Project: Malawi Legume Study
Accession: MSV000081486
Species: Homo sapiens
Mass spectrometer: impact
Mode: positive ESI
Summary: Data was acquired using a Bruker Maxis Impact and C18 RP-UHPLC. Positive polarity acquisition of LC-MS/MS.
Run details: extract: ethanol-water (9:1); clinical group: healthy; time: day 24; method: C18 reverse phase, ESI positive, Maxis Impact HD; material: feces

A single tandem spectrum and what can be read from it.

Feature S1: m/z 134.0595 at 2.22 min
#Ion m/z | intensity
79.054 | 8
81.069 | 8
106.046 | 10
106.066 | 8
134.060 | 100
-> Likely formula C8H7NO ([M+H]+, ion C8H8NO+).
